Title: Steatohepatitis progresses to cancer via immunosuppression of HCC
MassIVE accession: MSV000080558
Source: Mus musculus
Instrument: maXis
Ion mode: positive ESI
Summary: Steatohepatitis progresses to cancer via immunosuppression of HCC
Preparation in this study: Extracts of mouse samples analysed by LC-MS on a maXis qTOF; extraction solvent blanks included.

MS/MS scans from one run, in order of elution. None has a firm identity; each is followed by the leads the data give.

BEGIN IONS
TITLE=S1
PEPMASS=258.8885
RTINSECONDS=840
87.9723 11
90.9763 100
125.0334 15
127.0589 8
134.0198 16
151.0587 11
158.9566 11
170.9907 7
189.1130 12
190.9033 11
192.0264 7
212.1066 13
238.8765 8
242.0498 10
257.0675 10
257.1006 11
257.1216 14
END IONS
Likely inorganic or metal-containing ion. This scan alone may not settle the call.

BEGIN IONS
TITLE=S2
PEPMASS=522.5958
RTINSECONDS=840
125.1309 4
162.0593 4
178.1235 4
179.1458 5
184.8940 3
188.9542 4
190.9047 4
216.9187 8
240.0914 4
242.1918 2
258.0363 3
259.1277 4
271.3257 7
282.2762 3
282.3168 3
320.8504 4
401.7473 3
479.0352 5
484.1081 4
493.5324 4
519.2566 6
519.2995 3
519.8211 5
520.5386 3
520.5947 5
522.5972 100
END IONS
Tentative composition C36H76N+. This scan alone may not settle the call.

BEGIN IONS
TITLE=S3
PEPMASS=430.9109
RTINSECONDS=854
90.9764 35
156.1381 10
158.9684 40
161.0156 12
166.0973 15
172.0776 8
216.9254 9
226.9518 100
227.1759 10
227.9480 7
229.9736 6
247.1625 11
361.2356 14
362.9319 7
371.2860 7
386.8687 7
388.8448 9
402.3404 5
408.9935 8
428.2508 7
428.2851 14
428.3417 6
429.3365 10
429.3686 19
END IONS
Likely inorganic or metal-containing ion. This scan alone may not settle the call.

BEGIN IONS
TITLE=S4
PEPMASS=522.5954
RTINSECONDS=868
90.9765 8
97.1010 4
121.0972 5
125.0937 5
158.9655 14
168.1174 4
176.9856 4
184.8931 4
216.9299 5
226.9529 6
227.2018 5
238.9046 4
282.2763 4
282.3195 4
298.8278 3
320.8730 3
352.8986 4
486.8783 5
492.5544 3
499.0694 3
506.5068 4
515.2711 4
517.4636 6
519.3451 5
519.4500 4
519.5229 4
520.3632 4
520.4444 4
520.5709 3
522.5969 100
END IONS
Tentative composition C36H76N+. The call may need more than this one scan.
